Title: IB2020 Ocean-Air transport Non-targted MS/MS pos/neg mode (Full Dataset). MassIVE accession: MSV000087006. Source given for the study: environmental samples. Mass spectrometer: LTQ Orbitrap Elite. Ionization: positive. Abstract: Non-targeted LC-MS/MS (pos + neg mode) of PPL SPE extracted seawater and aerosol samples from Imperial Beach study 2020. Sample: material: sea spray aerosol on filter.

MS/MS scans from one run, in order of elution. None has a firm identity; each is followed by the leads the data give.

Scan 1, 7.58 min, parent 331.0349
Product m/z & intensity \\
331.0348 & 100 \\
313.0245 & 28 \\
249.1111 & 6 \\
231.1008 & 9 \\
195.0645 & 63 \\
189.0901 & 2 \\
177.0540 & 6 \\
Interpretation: Ion formula probably C14H18BrO4+. The selected precursor is its M+2 isotope peak.

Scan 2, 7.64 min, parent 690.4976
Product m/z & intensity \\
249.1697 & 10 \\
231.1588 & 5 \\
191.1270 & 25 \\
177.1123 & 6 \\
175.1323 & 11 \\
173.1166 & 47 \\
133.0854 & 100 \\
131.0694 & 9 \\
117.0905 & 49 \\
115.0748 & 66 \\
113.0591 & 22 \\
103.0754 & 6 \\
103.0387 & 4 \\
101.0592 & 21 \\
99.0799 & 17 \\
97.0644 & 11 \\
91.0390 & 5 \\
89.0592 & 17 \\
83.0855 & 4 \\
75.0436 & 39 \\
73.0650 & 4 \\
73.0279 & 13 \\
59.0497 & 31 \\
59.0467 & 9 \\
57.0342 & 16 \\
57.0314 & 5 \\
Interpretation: Ion C33H72NO13+, likely [M+NH4]+ of C33H68O13; structure open.
Peak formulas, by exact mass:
m/z 57.0342 C3H5O+
m/z 59.0497 C3H7O+
m/z 73.0279 C3H5O2+
m/z 73.0650 C4H9O+
m/z 75.0436 C3H7O2+
m/z 83.0855 C6H11+
m/z 89.0592 C4H9O2+
m/z 91.0390 C3H7O3+
m/z 97.0644 C6H9O+
m/z 99.0799 C6H11O+
m/z 101.0592 C5H9O2+
m/z 103.0754 C5H11O2+
m/z 113.0591 C6H9O2+
m/z 115.0748 C6H11O2+
m/z 117.0905 C6H13O2+
m/z 131.0694 C6H11O3+
m/z 133.0854 C6H13O3+
m/z 173.1166 C9H17O3+
m/z 175.1323 C9H19O3+
m/z 191.1270 C9H19O4+
m/z 231.1588 C12H23O4+

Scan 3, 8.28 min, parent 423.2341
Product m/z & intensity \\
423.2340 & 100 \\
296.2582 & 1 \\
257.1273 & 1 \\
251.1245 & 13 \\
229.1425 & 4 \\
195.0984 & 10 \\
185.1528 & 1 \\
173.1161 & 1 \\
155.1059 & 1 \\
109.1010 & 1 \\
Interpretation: Ion formula probably C21H36NaO7+.
Peak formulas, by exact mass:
m/z 109.1010 C8H13+
m/z 155.1059 C9H15O2+
m/z 173.1161 C9H17O3+
m/z 185.1528 C11H21O2+
m/z 195.0984 C9H16NaO3+
m/z 229.1425 C12H21O4+
m/z 251.1245 C12H20NaO4+
m/z 423.2340 C21H36NaO7+ precursor

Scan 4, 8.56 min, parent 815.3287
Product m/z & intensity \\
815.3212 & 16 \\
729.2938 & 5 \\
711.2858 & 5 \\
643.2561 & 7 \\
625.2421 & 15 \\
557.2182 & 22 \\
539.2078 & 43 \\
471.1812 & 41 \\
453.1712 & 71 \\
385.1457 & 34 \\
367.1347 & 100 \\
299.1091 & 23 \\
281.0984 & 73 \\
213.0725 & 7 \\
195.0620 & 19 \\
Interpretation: Likely CC(O)CC(=O)OC(C)CC(=O)OC(C)CC(=O)OC(C)CC(=O)OC(C)CC(=O)OC(C)CC(=O)OC(C)CC(=O)OC(C)CC(=O)OC(C)CC(=O)O (C36H56O19, [M+Na]+).
Chance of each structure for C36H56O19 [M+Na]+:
0.79 CC(O)CC(=O)OC(C)CC(=O)OC(C)CC(=O)OC(C)CC(=O)OC(C)CC(=O)OC(C)CC(=O)OC(C)CC(=O)OC(C)CC(=O)OC(C)CC(=O)O
0.21 something else
Peak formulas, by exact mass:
m/z 195.0620 C8H12NaO4+
m/z 213.0725 C8H14NaO5+
m/z 281.0984 C12H18NaO6+
m/z 299.1091 C12H20NaO7+
m/z 367.1347 C16H24NaO8+
m/z 385.1457 C16H26NaO9+
m/z 453.1712 C20H30NaO10+
m/z 471.1812 C20H32NaO11+
m/z 539.2078 C24H36NaO12+
m/z 557.2182 C24H38NaO13+
m/z 625.2421 C28H42NaO14+
m/z 729.2938 C34H49O17+ (loss of C2H7NaO2)
m/z 815.3212 C36H56NaO19+ precursor

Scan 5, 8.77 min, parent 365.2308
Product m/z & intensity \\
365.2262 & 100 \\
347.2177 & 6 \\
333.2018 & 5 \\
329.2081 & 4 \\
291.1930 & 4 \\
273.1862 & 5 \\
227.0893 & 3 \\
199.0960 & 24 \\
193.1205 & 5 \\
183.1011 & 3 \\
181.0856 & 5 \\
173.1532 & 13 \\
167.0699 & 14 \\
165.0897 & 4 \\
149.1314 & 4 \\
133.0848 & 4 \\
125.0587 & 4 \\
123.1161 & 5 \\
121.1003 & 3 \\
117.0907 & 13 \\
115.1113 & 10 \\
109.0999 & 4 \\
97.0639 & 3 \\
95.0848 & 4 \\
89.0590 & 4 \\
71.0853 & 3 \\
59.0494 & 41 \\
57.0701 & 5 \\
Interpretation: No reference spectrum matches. Formula: undetermined. Low-mass fragments fit 173.1532 C10H21O2+, 167.0699 C9H11O3+, 149.1314 C11H17+, 125.0587 C7H9O2+, 123.1161 C9H15+, 121.1003 C9H13+, 117.0907 C6H13O2+, 115.1113 C7H15O+, 95.0848 C7H11+, 89.0590 C4H9O2+, 71.0853 C5H11+.

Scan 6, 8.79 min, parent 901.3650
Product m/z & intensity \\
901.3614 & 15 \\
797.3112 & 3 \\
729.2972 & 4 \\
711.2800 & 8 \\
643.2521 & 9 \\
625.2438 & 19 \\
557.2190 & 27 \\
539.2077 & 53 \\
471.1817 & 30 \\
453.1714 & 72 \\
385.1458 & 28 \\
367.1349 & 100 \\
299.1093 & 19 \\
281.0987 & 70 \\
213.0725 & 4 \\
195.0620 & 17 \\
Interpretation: Likely CC(O)CC(=O)OC(C)CC(=O)OC(C)CC(=O)OC(C)CC(=O)OC(C)CC(=O)OC(C)CC(=O)OC(C)CC(=O)OC(C)CC(=O)OC(C)CC(=O)OC(C)CC(=O)O (C40H62O21, [M+Na]+). Likely class: Carboxylic acids and derivatives.
Chance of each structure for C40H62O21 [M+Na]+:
0.76 CC(O)CC(=O)OC(C)CC(=O)OC(C)CC(=O)OC(C)CC(=O)OC(C)CC(=O)OC(C)CC(=O)OC(C)CC(=O)OC(C)CC(=O)OC(C)CC(=O)OC(C)CC(=O)O
0.24 something else
Peak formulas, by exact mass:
m/z 195.0620 C8H12NaO4+
m/z 213.0725 C8H14NaO5+
m/z 281.0987 C12H18NaO6+
m/z 299.1093 C12H20NaO7+
m/z 367.1349 C16H24NaO8+
m/z 385.1458 C16H26NaO9+
m/z 453.1714 C20H30NaO10+
m/z 471.1817 C20H32NaO11+
m/z 539.2077 C24H36NaO12+
m/z 625.2438 C28H42NaO14+
m/z 711.2800 C32H48NaO16+
m/z 901.3614 C40H62NaO21+ precursor

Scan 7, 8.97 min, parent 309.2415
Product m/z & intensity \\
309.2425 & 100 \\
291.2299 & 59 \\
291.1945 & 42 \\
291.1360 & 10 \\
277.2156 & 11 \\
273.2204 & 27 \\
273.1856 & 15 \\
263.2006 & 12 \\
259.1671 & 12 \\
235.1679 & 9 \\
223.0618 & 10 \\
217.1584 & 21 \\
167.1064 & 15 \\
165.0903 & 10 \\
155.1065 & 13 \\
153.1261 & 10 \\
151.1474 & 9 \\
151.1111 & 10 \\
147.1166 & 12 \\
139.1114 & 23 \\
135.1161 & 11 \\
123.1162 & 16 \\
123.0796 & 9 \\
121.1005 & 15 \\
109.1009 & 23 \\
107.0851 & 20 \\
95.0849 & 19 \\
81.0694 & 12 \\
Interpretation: Ion C19H33O3+, likely [M+H]+ of C19H32O3; structure open.
Peak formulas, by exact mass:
m/z 81.0694 C6H9+
m/z 95.0849 C7H11+
m/z 107.0851 C8H11+
m/z 109.1009 C8H13+
m/z 121.1005 C9H13+
m/z 123.0796 C8H11O+
m/z 123.1162 C9H15+
m/z 135.1161 C10H15+
m/z 139.1114 C9H15O+
m/z 147.1166 C11H15+
m/z 151.1111 C10H15O+
m/z 151.1474 C11H19+
m/z 153.1261 C10H17O+
m/z 155.1065 C9H15O2+
m/z 165.0903 C10H13O2+
m/z 167.1064 C10H15O2+
m/z 235.1679 C15H23O2+ (loss of C4H10O)
m/z 273.2204 C19H29O+ (loss of 2 H2O)
m/z 277.2156 C18H29O2+ (loss of CH4O)
m/z 291.2299 C19H31O2+ (loss of H2O)
m/z 309.2425 C19H33O3+ precursor

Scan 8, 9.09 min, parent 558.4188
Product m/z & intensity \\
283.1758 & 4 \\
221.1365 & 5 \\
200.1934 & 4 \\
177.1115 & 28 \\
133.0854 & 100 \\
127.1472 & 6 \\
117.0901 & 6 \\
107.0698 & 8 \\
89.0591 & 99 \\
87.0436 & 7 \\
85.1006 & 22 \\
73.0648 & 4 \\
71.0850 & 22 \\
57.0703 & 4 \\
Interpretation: Tentatively CCCCCCCCCOCCOCCOCCOCCOCCOCCOCCOCCOCCO (C27H56O10, [M+NH4]+). Likely class: Organooxygen compounds.
Chance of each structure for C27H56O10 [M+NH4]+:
0.54 CCCCCCCCCOCCOCCOCCOCCOCCOCCOCCOCCOCCO
0.46 something else
Peak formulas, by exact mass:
m/z 71.0850 C5H11+
m/z 85.1006 C6H13+
m/z 87.0436 C4H7O2+
m/z 89.0591 C4H9O2+
m/z 107.0698 C4H11O3+
m/z 117.0901 C6H13O2+
m/z 127.1472 C9H19+
m/z 133.0854 C6H13O3+
m/z 177.1115 C8H17O4+
m/z 221.1365 C10H21O5+

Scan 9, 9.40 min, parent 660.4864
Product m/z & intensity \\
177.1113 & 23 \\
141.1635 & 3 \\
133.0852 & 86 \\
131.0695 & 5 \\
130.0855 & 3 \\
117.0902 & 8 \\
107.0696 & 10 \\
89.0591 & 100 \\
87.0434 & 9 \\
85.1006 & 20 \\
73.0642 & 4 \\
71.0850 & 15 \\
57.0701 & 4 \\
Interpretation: [M+NH4]+ of C32H66O12; a weak lead is CCCCCCCCCCOCCOCCOCCOCCOCCOCCOCCOCCOCCOCCOCCO or something close to it.
Chance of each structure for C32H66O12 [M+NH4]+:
0.61 CCCCCCCCCCOCCOCCOCCOCCOCCOCCOCCOCCOCCOCCOCCO
0.39 something else
Peak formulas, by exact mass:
m/z 71.0850 C5H11+
m/z 73.0642 C4H9O+
m/z 85.1006 C6H13+
m/z 87.0434 C4H7O2+
m/z 89.0591 C4H9O2+
m/z 107.0696 C4H11O3+
m/z 117.0902 C6H13O2+
m/z 131.0695 C6H11O3+
m/z 133.0852 C6H13O3+
m/z 177.1113 C8H17O4+

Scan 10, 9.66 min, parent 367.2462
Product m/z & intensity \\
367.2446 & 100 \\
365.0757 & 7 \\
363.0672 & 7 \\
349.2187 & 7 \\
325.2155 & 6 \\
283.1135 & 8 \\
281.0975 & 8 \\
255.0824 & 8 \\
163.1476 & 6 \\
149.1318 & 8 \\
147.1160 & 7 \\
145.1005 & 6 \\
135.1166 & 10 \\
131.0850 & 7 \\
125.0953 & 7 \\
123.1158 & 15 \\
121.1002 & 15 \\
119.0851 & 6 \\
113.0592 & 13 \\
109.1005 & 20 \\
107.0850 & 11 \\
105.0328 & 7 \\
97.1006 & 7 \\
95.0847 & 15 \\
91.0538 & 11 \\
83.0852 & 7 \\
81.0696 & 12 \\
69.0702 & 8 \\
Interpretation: Ion formula probably C21H35O5+.
Peak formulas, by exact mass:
m/z 69.0702 C5H9+
m/z 81.0696 C6H9+
m/z 83.0852 C6H11+
m/z 91.0538 C7H7+
m/z 95.0847 C7H11+
m/z 97.1006 C7H13+
m/z 105.0328 C7H5O+
m/z 107.0850 C8H11+
m/z 109.1005 C8H13+
m/z 113.0592 C6H9O2+
m/z 119.0851 C9H11+
m/z 121.1002 C9H13+
m/z 123.1158 C9H15+
m/z 125.0953 C8H13O+
m/z 131.0850 C10H11+
m/z 135.1166 C10H15+
m/z 145.1005 C11H13+
m/z 147.1160 C11H15+
m/z 149.1318 C11H17+
m/z 163.1476 C12H19+
m/z 367.2446 C21H35O5+ precursor

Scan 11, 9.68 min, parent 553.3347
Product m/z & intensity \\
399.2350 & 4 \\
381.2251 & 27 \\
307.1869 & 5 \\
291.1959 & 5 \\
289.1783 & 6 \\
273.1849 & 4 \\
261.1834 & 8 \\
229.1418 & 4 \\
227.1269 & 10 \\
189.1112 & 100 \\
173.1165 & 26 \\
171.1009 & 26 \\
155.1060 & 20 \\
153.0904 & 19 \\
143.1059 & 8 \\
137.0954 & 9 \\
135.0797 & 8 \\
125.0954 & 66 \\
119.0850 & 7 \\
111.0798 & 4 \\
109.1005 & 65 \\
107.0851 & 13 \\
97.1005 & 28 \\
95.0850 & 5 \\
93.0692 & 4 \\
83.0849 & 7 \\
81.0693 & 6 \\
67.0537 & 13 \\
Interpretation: Ion formula probably C30H49O9+.
Peak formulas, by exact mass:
m/z 67.0537 C5H7+
m/z 81.0693 C6H9+
m/z 83.0849 C6H11+
m/z 95.0850 C7H11+
m/z 97.1005 C7H13+
m/z 107.0851 C8H11+
m/z 109.1005 C8H13+
m/z 111.0798 C7H11O+
m/z 119.0850 C9H11+
m/z 125.0954 C8H13O+
m/z 135.0797 C9H11O+
m/z 137.0954 C9H13O+
m/z 143.1059 C8H15O2+
m/z 153.0904 C9H13O2+
m/z 155.1060 C9H15O2+
m/z 171.1009 C9H15O3+
m/z 173.1165 C9H17O3+
m/z 189.1112 C9H17O4+
m/z 227.1269 C12H19O4+
m/z 261.1834 C17H25O2+
m/z 289.1783 C18H25O3+
m/z 381.2251 C21H33O6+

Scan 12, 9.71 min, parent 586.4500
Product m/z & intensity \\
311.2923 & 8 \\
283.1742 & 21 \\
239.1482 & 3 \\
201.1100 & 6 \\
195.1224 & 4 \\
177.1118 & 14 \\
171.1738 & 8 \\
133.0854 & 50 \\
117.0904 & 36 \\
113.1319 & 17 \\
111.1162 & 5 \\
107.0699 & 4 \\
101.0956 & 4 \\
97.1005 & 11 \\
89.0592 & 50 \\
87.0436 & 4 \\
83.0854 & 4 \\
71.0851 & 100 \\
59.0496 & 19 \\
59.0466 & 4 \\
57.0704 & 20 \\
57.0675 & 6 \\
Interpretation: [M+NH4]+ of C29H60O10; a weak lead is CCCCCCCCCCCOCCOCCOCCOCCOCCOCCOCCOCCOCCO or something close to it. Likely class: Organooxygen compounds.
Peak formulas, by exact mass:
m/z 57.0704 C4H9+
m/z 59.0496 C3H7O+
m/z 71.0851 C5H11+
m/z 83.0854 C6H11+
m/z 87.0436 C4H7O2+
m/z 89.0592 C4H9O2+
m/z 97.1005 C7H13+
m/z 101.0956 C6H13O+
m/z 111.1162 C8H15+
m/z 113.1319 C8H17+
m/z 117.0904 C6H13O2+
m/z 133.0854 C6H13O3+
m/z 171.1738 C11H23O+
m/z 177.1118 C8H17O4+
m/z 283.1742 C12H27O7+
m/z 311.2923 C20H39O2+

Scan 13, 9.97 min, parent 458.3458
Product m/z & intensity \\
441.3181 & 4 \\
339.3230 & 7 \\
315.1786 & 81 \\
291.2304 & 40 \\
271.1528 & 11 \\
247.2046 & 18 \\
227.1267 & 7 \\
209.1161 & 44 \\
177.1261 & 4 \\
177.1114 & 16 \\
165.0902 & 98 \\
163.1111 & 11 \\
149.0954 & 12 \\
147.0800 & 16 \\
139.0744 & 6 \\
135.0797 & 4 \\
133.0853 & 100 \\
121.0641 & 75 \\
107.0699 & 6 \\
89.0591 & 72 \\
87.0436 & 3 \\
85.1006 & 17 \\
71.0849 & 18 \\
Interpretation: [M+NH4]+ of C25H44O6; a weak lead is CCCCCCCCCc1ccc(OCCOCCOCCOCCOCCO)cc1 or something close to it. Likely class: Benzene and substituted derivatives.
Chance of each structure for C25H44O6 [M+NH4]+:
0.28 CCCCCCC(C)(C)c1ccc(OCCOCCOCCOCCOCCO)cc1
0.14 CCCCCCCCCc1ccc(OCCOCCOCCOCCOCCO)cc1
0.58 something else
Peak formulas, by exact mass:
m/z 71.0849 C5H11+
m/z 85.1006 C6H13+
m/z 107.0699 C4H11O3+
m/z 121.0641 C8H9O+
m/z 135.0797 C9H11O+
m/z 139.0744 C8H11O2+
m/z 147.0800 C10H11O+
m/z 149.0954 C10H13O+
m/z 163.1111 C11H15O+
m/z 165.0902 C10H13O2+
m/z 177.1261 C12H17O+
m/z 209.1161 C12H17O3+
m/z 227.1267 C12H19O4+
m/z 247.2046 C17H27O+
m/z 271.1528 C14H23O5+
m/z 315.1786 C16H27O6+

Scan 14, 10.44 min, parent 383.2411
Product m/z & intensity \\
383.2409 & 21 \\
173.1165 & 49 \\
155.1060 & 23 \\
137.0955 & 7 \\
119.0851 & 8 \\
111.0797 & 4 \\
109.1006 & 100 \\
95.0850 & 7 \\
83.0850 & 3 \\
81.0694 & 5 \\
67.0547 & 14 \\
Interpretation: Ion formula probably C21H35O6+. A better scan would help confirm this.
Peak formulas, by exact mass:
m/z 67.0547 C5H7+
m/z 81.0694 C6H9+
m/z 95.0850 C7H11+
m/z 109.1006 C8H13+
m/z 119.0851 C9H11+
m/z 137.0955 C9H13O+
m/z 155.1060 C9H15O2+
m/z 173.1165 C9H17O3+
m/z 383.2409 C21H35O6+ precursor

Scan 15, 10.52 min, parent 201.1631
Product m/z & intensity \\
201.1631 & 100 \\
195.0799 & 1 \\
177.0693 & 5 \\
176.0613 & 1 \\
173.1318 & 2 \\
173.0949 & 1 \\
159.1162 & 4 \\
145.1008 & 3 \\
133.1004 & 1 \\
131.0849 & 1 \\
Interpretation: The ion is C15H21+.
Peak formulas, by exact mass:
m/z 131.0849 C10H11+ (loss of C5H10)
m/z 133.1004 C10H13+ (loss of C5H8)
m/z 145.1008 C11H13+ (loss of C4H8)
m/z 159.1162 C12H15+ (loss of C3H6)
m/z 173.1318 C13H17+ (loss of C2H4)
m/z 201.1631 C15H21+ precursor
